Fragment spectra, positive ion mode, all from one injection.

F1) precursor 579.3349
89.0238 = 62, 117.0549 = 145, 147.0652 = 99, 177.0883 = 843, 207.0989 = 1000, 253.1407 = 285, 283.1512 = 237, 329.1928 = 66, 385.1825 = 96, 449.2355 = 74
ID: By mass alone: 147.0652 C6H11O4+, 117.0549 C5H9O3+, 89.0238 C3H5O3+. tR 7.9 min.

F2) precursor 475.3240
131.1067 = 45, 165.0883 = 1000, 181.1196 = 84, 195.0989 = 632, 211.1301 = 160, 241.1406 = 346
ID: Candidate ion formulas, none certain: C23H48NaO8+ (92% of fragment height). The first would be C23H48O8 as [M+Na]+. Under C23H48NaO8+: fragment formulas: 241.1406 C11H22NaO4+, 211.1301 C10H20NaO3+, 181.1196 C9H18NaO2+, 131.1067 C7H15O2+. tR 7.7 min.

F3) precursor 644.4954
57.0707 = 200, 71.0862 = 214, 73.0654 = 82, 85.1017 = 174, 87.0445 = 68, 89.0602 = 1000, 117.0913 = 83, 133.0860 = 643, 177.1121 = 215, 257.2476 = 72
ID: [M+NH4]+ of C32H66O11; a weak lead is CCCCCCCCCCCCOCCOCCOCCOCCOCCOCCOCCOCCOCCOCCO or something close to it. Confidence 0.53. tR 7.7 min.
Peak formulas, by exact mass: m/z 57.0707 C4H9+ | m/z 71.0862 C5H11+ | m/z 73.0654 C4H9O+ | m/z 85.1017 C6H13+ | m/z 87.0445 C4H7O2+ | m/z 89.0602 C4H9O2+ | m/z 117.0913 C6H13O2+ | m/z 133.0860 C6H13O3+ | m/z 177.1121 C8H17O4+ | m/z 257.2476 C16H33O2+
Candidates for C32H66O11 [M+NH4]+, with the chance of each: CCCCCCCCCCCCOCCOCCOCCOCCOCCOCCOCCOCCOCCOCCO: 0.53 | not listed: 0.47

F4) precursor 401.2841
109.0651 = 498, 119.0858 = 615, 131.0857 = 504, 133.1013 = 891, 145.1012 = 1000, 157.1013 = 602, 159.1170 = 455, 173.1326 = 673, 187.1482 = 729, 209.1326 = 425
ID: Candidate ion formulas, none certain: C29H37O+ (100% of fragment height). Under C29H37O+: fragments: 209.1326 C16H17+, 187.1482 C14H19+, 173.1326 C13H17+, 159.1170 C12H15+, 157.1013 C12H13+, 145.1012 C11H13+, 133.1013 C10H13+, 131.0857 C10H11+, 119.0858 C9H11+, 109.0651 C7H9O+. tR 8.0 min.

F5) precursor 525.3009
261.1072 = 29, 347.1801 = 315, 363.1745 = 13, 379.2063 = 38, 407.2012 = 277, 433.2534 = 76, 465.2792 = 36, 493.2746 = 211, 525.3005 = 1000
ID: Precursor loses CH4O to 493.2746, C2H4O2 to 465.2792. Candidate ion formulas, none certain: C35H41O4+ (93% of fragment height). tR 7.9 min.

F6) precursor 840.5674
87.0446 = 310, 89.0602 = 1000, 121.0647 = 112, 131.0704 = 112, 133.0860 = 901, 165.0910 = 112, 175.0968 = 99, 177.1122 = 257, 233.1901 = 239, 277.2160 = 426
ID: Likely formula C42H78O15 ([M+NH4]+, ion C42H82NO15+). Confidence 0.73. tR 8.0 min.
Peak formulas, by exact mass: m/z 87.0446 C4H7O2+ | m/z 89.0602 C4H9O2+ | m/z 121.0647 C8H9O+ | m/z 131.0704 C6H11O3+ | m/z 133.0860 C6H13O3+ | m/z 165.0910 C10H13O2+ | m/z 175.0968 C8H15O4+ | m/z 177.1122 C8H17O4+ | m/z 233.1901 C16H25O+ | m/z 277.2160 C18H29O2+
Candidates for C42H78O15 [M+NH4]+, with the chance of each: Triton X-100.14, CC(C)(C)CC(C)(C)c1ccc(OCCOCCOCCOCCOCCOCCOCCOCCOCCOCCOCCOCCOCCOCCO)cc1: 0.30 | CCCCCCCCc1ccc(OCCOCCOCCOCCOCCOCCOCCOCCOCCOCCOCCOCCOCCOCCO)cc1: 0.15 | not listed: 0.55

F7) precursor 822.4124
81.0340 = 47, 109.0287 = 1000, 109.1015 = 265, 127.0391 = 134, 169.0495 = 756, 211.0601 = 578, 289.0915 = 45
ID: Likely formula C38H60O18 ([M+NH4]+, ion C38H64NO18+). Confidence 0.90. tR 8.0 min.
Peak formulas, by exact mass: m/z 81.0340 C5H5O+ | m/z 109.0287 C6H5O2+ | m/z 109.1015 C8H13+ | m/z 127.0391 C6H7O3+ | m/z 169.0495 C8H9O4+ | m/z 211.0601 C10H11O5+ | m/z 289.0915 C12H17O8+

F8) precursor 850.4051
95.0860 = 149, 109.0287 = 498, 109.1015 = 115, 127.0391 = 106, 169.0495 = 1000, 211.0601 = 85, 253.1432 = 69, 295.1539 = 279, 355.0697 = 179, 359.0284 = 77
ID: Likely formula C39H60O19 ([M+NH4]+, ion C39H64NO19+). Another ion of the same compound would help confirm this. Confidence 0.83. tR 7.9 min.
Peak formulas, by exact mass: m/z 95.0860 C7H11+ | m/z 109.0287 C6H5O2+ | m/z 109.1015 C8H13+ | m/z 127.0391 C6H7O3+ | m/z 169.0495 C8H9O4+ | m/z 211.0601 C10H11O5+ | m/z 253.1432 C14H21O4+ | m/z 295.1539 C16H23O5+ | m/z 355.0697 C18H13NO7+•

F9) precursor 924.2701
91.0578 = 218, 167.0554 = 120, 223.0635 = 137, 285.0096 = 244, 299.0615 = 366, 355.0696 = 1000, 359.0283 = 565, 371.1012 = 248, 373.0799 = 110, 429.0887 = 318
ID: Likely siloxane background ion. Confidence 0.95. tR 8.0 min.

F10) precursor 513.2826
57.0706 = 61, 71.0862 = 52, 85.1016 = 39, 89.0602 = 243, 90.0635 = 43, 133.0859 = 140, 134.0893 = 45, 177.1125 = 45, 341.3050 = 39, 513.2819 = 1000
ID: By mass alone: 133.0859 C6H13O3+, 89.0602 C4H9O2+, 85.1016 C6H13+. Commonly read as 133.0859 (polyethylene glycol unit), 89.0602 (polyethylene glycol unit), though other structures fit. Candidate ion formulas, none certain: C23H46O10P+ (58% of fragment height). tR 7.8 min.

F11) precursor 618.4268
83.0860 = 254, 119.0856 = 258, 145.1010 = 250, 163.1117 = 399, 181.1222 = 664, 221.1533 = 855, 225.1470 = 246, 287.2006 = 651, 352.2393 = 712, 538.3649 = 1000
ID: Candidate ion formulas, none certain: C38H56N3O4+ (93% of fragment height). The first would be C38H55N3O4 as [M+H]+. Under C38H56N3O4+: fragments: 538.3649 C32H48N3O4+, 352.2393 C22H30N3O+, 287.2006 C19H27O2+, 221.1533 C14H21O2+, 181.1222 C11H17O2+, 163.1117 C11H15O+, 145.1010 C11H13+, 119.0856 C9H11+, 83.0860 C6H11+. tR 7.7 min.

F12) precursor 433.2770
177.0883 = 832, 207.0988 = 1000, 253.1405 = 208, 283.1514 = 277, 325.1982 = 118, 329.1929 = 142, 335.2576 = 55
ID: Tentative composition C18H37N6O6+. Confidence 0.71. tR 7.8 min.
Peak formulas, by exact mass: m/z 177.0883 C7H9N6+ | m/z 207.0988 C8H11N6O+ | m/z 253.1405 C9H21N2O6+ | m/z 329.1929 C13H25N6O4+
Candidates for C18H36N6O6 [M+H]+, with the chance of each: CC(C)OCN(CO)c1nc(N(CO)COC(C)C)nc(N(CO)COC(C)C)n1: 0.06 | CCC(CN(COC)c1nc(N(COC)COC)nc(N(COC)COC)n1)OC: 0.04 | not listed: 0.90

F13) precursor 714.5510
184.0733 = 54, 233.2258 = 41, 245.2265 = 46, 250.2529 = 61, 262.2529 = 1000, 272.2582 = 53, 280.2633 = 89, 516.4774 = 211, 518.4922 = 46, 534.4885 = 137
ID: Likely formula C40H75NO9 ([M+H]+, ion C40H76NO9+). Likely class: Sphingolipids. Confidence 0.98. tR 7.7 min.
Peak formulas, by exact mass: m/z 233.2258 C17H29+ | m/z 245.2265 C18H29+ | m/z 250.2529 C17H32N+ | m/z 262.2529 C18H32N+ | m/z 272.2582 C16H34NO2+ | m/z 280.2633 C18H34NO+ | m/z 516.4774 C34H62NO2+ | m/z 518.4922 C34H64NO2+ | m/z 534.4885 C34H64NO3+

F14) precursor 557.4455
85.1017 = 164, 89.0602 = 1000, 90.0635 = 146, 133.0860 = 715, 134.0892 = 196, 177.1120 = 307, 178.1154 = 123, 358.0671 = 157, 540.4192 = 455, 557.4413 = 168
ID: [M+NH4]+ of C28H58O9; a weak lead is Octaethylene glycol monododecyl ether, CCCCCCCCCCCCOCCOCCOCCOCCOCCOCCOCCOCCO or something close to it. Likely class: Organooxygen compounds. The selected precursor is its M+1 isotope peak. Confidence 0.52. tR 7.8 min.

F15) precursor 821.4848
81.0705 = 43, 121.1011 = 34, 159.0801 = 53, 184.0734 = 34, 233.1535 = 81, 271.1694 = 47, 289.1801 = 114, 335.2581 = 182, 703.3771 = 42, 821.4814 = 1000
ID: By mass alone: 159.0801 C11H11O+, 121.1011 C9H13+. tR 7.8 min.

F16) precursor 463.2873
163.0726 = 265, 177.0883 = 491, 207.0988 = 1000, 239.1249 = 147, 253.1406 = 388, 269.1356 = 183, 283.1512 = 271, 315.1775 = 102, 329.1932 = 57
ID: Tentative composition C19H39N6O7+. Confidence 0.58. tR 7.7 min.
Peak formulas, by exact mass: m/z 163.0726 C6H7N6+ | m/z 177.0883 C7H9N6+ | m/z 207.0988 C8H11N6O+ | m/z 269.1356 C9H21N2O7+ | m/z 283.1512 C10H23N2O7+ | m/z 315.1775 C12H23N6O4+ | m/z 329.1932 C13H25N6O4+

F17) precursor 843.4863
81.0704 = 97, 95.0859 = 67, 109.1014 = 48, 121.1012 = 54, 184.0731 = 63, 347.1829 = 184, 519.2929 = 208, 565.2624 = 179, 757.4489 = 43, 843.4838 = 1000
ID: By mass alone: 121.1012 C9H13+, 109.1014 C8H13+, 95.0859 C7H11+, 81.0704 C6H9+. tR 7.8 min.

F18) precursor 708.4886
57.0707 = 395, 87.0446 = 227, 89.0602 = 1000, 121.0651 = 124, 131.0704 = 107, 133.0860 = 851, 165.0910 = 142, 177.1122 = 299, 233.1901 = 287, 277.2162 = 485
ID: [M+NH4]+ of C36H66O12, probably Octoxynol-11, CC(C)(C)CC(C)(C)c1ccc(OCCOCCOCCOCCOCCOCCOCCOCCOCCOCCOCCO)cc1. Likely class: Benzene and substituted derivatives. Confidence 0.74. tR 8.1 min.
Peak formulas, by exact mass: m/z 57.0707 C4H9+ | m/z 87.0446 C4H7O2+ | m/z 89.0602 C4H9O2+ | m/z 121.0651 C8H9O+ | m/z 131.0704 C6H11O3+ | m/z 133.0860 C6H13O3+ | m/z 165.0910 C10H13O2+ | m/z 177.1122 C8H17O4+ | m/z 233.1901 C16H25O+ | m/z 277.2162 C18H29O2+
Candidates for C36H66O12 [M+NH4]+, with the chance of each: Octoxynol-11, CC(C)(C)CC(C)(C)c1ccc(OCCOCCOCCOCCOCCOCCOCCOCCOCCOCCOCCO)cc1: 0.74 | CCCCCCCCc1ccc(OCCOCCOCCOCCOCCOCCOCCOCCOCCOCCOCCO)cc1: 0.03 | not listed: 0.23

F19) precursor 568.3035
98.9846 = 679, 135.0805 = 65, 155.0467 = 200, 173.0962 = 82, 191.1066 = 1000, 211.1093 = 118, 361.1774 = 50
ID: Tentative composition C29H47NO8P+. Another ion of the same compound would help confirm this. Confidence 0.88. tR 8.1 min.
Peak formulas, by exact mass: m/z 98.9846 H4O4P+ | m/z 135.0805 C9H11O+ | m/z 155.0467 C4H12O4P+ | m/z 173.0962 C12H13O+ | m/z 191.1066 C12H15O2+ | m/z 211.1093 C8H20O4P+ | m/z 361.1774 C17H30O6P+

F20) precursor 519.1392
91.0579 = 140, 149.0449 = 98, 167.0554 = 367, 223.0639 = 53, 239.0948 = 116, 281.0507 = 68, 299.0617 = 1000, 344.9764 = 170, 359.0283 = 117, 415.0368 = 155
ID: Likely siloxane background ion. Confidence 0.95. tR 7.8 min.

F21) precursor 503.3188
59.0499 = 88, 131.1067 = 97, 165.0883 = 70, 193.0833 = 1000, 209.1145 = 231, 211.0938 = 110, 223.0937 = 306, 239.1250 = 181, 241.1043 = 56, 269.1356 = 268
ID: By mass alone: 131.1067 C7H15O2+. Candidate ion formulas, none certain: C24H48NaO9+ (81% of fragment height). tR 7.9 min.

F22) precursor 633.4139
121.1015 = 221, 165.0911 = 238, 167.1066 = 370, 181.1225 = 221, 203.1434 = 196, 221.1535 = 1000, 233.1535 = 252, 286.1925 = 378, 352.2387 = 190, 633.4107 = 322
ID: Tentative composition C40H57O6+. Confidence 0.64. tR 8.1 min.
Peak formulas, by exact mass: m/z 121.1015 C9H13+ | m/z 165.0911 C10H13O2+ | m/z 167.1066 C10H15O2+ | m/z 181.1225 C11H17O2+ | m/z 203.1434 C14H19O+ | m/z 221.1535 C14H21O2+ | m/z 233.1535 C15H21O2+ | m/z 286.1925 C19H26O2+• | m/z 633.4107 C40H57O6+ precursor

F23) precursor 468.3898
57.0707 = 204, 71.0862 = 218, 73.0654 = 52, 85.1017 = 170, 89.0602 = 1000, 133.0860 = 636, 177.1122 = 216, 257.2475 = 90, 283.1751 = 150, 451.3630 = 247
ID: [M+NH4]+ of C24H50O7; a weak lead is Hexaethylene glycol monododecyl ether, CCCCCCCCCCCCOCCOCCOCCOCCOCCOCCO or something close to it. Likely class: Organooxygen compounds. Confidence 0.57. tR 7.9 min.
Peak formulas, by exact mass: m/z 57.0707 C4H9+ | m/z 71.0862 C5H11+ | m/z 73.0654 C4H9O+ | m/z 85.1017 C6H13+ | m/z 257.2475 C16H33O2+ | m/z 283.1751 C12H27O7+ | m/z 451.3630 C24H51O7+
Candidates for C24H50O7 [M+NH4]+, with the chance of each: Hexaethylene glycol monododecyl ether, CCCCCCCCCCCCOCCOCCOCCOCCOCCOCCO: 0.57 | not listed: 0.43

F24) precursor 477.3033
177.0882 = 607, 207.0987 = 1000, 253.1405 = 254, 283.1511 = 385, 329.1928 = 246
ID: Unassigned. tR 7.7 min.

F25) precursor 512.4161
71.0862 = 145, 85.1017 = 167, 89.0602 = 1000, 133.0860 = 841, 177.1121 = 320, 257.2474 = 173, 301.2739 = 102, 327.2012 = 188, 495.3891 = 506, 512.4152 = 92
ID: [M+NH4]+ of C26H54O8; a weak lead is Dodecylheptaglycol, CCCCCCCCCCCCOCCOCCOCCOCCOCCOCCOCCO or something close to it. Likely class: Organooxygen compounds. Confidence 0.70. tR 7.8 min.
Peak formulas, by exact mass: m/z 71.0862 C5H11+ | m/z 85.1017 C6H13+ | m/z 89.0602 C4H9O2+ | m/z 133.0860 C6H13O3+ | m/z 177.1121 C8H17O4+ | m/z 257.2474 C16H33O2+ | m/z 327.2012 C14H31O8+ | m/z 495.3891 C26H55O8+ | m/z 512.4152 C26H58NO8+ precursor
Candidates for C26H54O8 [M+NH4]+, with the chance of each: Dodecylheptaglycol, CCCCCCCCCCCCOCCOCCOCCOCCOCCOCCOCCO: 0.70 | not listed: 0.30

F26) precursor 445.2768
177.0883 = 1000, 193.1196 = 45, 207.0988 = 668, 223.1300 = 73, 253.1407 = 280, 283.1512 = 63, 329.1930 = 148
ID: Tentative composition C19H37N6O6+. Confidence 0.78. tR 7.7 min.
Peak formulas, by exact mass: m/z 177.0883 C7H9N6+ | m/z 193.1196 C8H13N6+ | m/z 207.0988 C8H11N6O+ | m/z 283.1512 C11H19N6O3+ | m/z 329.1930 C13H25N6O4+

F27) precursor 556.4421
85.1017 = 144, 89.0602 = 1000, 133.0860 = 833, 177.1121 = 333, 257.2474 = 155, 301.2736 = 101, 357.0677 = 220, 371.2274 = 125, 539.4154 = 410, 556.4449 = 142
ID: [M+NH4]+ of C28H58O9; a weak lead is Octaethylene glycol monododecyl ether, CCCCCCCCCCCCOCCOCCOCCOCCOCCOCCOCCOCCO or something close to it. Likely class: Organooxygen compounds. Confidence 0.56. tR 7.8 min.
Peak formulas, by exact mass: m/z 85.1017 C6H13+ | m/z 89.0602 C4H9O2+ | m/z 133.0860 C6H13O3+ | m/z 177.1121 C8H17O4+ | m/z 257.2474 C16H33O2+ | m/z 301.2736 C18H37O3+ | m/z 371.2274 C16H35O9+ | m/z 539.4154 C28H59O9+ | m/z 556.4449 C28H62NO9+ precursor
Candidates for C28H58O9 [M+NH4]+, with the chance of each: Octaethylene glycol monododecyl ether, CCCCCCCCCCCCOCCOCCOCCOCCOCCOCCOCCOCCO: 0.56 | not listed: 0.44

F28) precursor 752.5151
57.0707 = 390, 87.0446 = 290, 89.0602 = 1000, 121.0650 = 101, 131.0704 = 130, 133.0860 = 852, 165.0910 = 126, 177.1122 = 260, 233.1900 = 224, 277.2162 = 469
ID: [M+NH4]+ of C38H70O13, probably CC(C)(C)CC(C)(C)c1ccc(OCCOCCOCCOCCOCCOCCOCCOCCOCCOCCOCCOCCO)cc1. Likely class: Benzene and substituted derivatives. Confidence 0.74. tR 8.1 min.
Peak formulas, by exact mass: m/z 57.0707 C4H9+ | m/z 87.0446 C4H7O2+ | m/z 89.0602 C4H9O2+ | m/z 121.0650 C8H9O+ | m/z 131.0704 C6H11O3+ | m/z 133.0860 C6H13O3+ | m/z 165.0910 C10H13O2+ | m/z 177.1122 C8H17O4+ | m/z 233.1900 C16H25O+ | m/z 277.2162 C18H29O2+
Candidates for C38H70O13 [M+NH4]+, with the chance of each: CC(C)(C)CC(C)(C)c1ccc(OCCOCCOCCOCCOCCOCCOCCOCCOCCOCCOCCOCCO)cc1: 0.74 | CCCCCCCCc1ccc(OCCOCCOCCOCCOCCOCCOCCOCCOCCOCCOCCOCCO)cc1: 0.04 | not listed: 0.22

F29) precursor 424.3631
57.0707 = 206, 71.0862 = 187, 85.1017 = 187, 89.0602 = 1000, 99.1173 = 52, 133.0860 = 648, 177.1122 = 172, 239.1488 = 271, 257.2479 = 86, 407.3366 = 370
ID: [M+NH4]+ of C22H46O6; probably Laureth-5, CCCCCCCCCCCCOCCOCCOCCOCCOCCO or a near isomer. Confidence 0.81. tR 7.9 min.
Peak formulas, by exact mass: m/z 57.0707 C4H9+ | m/z 71.0862 C5H11+ | m/z 85.1017 C6H13+ | m/z 99.1173 C7H15+ | m/z 239.1488 C10H23O6+ | m/z 407.3366 C22H47O6+
Candidates for C22H46O6 [M+NH4]+, with the chance of each: Laureth-5, CCCCCCCCCCCCOCCOCCOCCOCCOCCO: 0.81 | not listed: 0.19

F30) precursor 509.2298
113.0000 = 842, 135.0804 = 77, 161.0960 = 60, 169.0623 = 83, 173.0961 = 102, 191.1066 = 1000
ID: Tentative composition C26H38O8P+. Confidence 0.57. tR 7.7 min.
Peak formulas, by exact mass: m/z 113.0000 CH6O4P+ | m/z 135.0804 C9H11O+ | m/z 161.0960 C11H13O+ | m/z 169.0623 C5H14O4P+ | m/z 173.0961 C12H13O+ | m/z 191.1066 C12H15O2+

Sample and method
Organism: Kerria japonica
MS platform: Orbitrap Fusion
Preparation in this study: Methanolic extracts of plant tissue analysed on an Orbitrap Fusion mass spectrometer.
Material: leaf
Method: Orbitrap Fusion
Extract: methanol
Title: Moroidin producing plant extracts
